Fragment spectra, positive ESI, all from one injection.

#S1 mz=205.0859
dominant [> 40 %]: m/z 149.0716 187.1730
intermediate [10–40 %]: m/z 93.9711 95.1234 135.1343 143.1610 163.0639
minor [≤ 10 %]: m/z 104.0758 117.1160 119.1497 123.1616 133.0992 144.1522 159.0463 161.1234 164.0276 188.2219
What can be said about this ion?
Tentative composition C12H13O3+. This scan alone may not settle the call. Some main peaks are unassigned, so the spectrum may be mixed. Retention 39.3 min.

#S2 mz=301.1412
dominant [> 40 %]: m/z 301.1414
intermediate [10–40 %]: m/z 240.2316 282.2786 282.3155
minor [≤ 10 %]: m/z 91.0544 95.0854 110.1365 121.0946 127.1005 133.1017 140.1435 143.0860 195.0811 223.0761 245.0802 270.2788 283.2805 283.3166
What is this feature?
Mass differences fit C4H8 to 245.0802. Small ions: 143.0860 C11H11+, 140.1435 C9H18N+, 133.1017 C10H13+, 95.0854 C7H11+, 91.0544 C7H7+. Retention 39.2 min.

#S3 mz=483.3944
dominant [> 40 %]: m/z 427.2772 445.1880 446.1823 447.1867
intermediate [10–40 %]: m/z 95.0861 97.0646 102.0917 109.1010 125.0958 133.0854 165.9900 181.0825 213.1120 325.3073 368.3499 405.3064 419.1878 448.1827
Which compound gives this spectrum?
Small ions: 109.1010 C8H13+, 102.0917 C5H12NO+, 95.0861 C7H11+. Retention 40.0 min.

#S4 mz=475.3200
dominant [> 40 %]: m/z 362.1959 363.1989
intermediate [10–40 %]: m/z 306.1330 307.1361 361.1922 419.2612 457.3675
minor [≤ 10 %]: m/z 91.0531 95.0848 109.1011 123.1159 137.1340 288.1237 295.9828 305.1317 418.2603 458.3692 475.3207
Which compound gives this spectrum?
Small ions: 123.1159 C9H15+, 109.1011 C8H13+. Retention 40.5 min.

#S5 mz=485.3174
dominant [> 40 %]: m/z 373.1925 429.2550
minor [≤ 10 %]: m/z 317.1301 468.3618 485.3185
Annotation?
Tentative composition C30H46O3P+. Likely class: Benzene and substituted derivatives. Retention 39.8 min.
Peak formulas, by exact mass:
317.1301 C18H22O3P+
373.1925 C22H30O3P+
429.2550 C26H38O3P+ (C4H8 lost)
485.3185 precursor

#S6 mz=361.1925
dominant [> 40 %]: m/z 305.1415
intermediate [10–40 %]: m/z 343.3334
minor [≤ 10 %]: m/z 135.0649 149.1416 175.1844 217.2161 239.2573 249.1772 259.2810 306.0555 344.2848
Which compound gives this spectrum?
Tentative composition C21H30O3P+. This scan alone may not settle the call. Some main peaks are unassigned, so the spectrum may be mixed. Retention 40.3 min.

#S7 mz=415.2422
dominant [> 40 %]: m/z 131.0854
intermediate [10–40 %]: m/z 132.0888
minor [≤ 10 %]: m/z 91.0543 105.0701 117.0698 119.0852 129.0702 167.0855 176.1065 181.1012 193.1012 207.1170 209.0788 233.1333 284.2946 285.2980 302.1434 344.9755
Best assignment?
Small ions: 131.0854 C10H11+, 117.0698 C9H9+, 91.0543 C7H7+. Retention 39.7 min.

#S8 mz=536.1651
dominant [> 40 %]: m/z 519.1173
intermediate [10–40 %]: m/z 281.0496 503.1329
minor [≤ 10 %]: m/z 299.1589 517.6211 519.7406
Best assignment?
Likely siloxane background ion. This scan alone may not settle the call. Retention 39.9 min.

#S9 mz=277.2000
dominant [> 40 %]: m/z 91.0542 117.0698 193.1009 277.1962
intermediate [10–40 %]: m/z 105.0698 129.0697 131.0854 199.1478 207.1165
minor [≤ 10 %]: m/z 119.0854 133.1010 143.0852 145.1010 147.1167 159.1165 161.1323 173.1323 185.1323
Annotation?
Small ions: 173.1323 C13H17+, 161.1323 C12H17+, 147.1167 C11H15+, 145.1010 C11H13+, 131.0854 C10H11+, 119.0854 C9H11+, 117.0698 C9H9+, 105.0698 C8H9+, 91.0542 C7H7+. Retention 39.7 min.

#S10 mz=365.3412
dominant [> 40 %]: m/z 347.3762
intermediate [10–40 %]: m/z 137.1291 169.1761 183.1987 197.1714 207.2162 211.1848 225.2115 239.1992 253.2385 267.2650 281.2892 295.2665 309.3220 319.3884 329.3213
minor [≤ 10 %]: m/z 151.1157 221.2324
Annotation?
Ion formula C24H45O2+; adduct and structure open. This scan alone may not settle the call. Some main peaks are unassigned, so the spectrum may be mixed. Retention 39.8 min.

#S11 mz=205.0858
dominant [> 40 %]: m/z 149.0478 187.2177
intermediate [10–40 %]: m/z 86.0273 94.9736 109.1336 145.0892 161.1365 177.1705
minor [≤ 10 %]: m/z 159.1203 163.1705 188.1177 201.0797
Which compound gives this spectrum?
Tentative composition C12H13O3+. This scan alone may not settle the call. Some main peaks are unassigned, so the spectrum may be mixed. Retention 40.3 min.

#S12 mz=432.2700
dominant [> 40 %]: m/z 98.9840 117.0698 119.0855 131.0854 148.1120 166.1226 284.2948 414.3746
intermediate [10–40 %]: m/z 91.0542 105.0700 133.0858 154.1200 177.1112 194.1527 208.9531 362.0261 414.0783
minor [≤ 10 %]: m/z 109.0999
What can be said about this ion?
Small ions: 148.1120 C10H14N+, 131.0854 C10H11+, 119.0855 C9H11+, 117.0698 C9H9+, 105.0700 C8H9+, 91.0542 C7H7+. Retention 39.8 min.

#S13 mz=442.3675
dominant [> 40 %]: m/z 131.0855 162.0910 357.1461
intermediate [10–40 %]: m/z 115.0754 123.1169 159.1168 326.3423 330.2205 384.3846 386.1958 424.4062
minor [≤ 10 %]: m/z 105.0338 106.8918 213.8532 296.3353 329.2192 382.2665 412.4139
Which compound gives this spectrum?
Small ions: 159.1168 C12H15+, 131.0855 C10H11+, 123.1169 C9H15+. Retention 39.6 min.

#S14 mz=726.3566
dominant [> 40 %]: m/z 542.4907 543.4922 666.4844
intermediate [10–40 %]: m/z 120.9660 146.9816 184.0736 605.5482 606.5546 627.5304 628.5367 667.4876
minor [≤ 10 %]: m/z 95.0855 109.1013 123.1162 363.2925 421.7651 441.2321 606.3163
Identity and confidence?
Small ions: 123.1162 C9H15+, 95.0855 C7H11+. Retention 39.4 min.

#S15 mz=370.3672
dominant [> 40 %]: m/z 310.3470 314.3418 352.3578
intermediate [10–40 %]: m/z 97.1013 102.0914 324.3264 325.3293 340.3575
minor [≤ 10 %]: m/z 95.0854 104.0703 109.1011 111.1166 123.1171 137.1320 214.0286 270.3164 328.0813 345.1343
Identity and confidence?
Tentative composition C23H48NO2+. This scan alone may not settle the call. Retention 40.0 min.
Peak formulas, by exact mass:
95.0854 C7H11+
97.1013 C7H13+
102.0914 C5H12NO+
109.1011 C8H13+
111.1166 C8H15+
270.3164 C18H40N+
310.3470 C21H44N+ (C2H4O2 lost)
314.3418 C20H44NO+ (C3H4O lost)
324.3264 C21H42NO+ (C2H6O lost)
340.3575 C22H46NO+ (CH2O lost)
352.3578 C23H46NO+ (H2O lost)

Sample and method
Species: Homo sapiens
Instrument: LTQ Orbitrap Velos
This injection: time: 12 h; treatment: icMERS-CoV infection; extract: MPLEx chloroform/methanol, lipid phase; material: primary human airway epithelial cells; method: lipidomics, positive mode, LC-MS/MS, LTQ Orbitrap Velos
Dataset: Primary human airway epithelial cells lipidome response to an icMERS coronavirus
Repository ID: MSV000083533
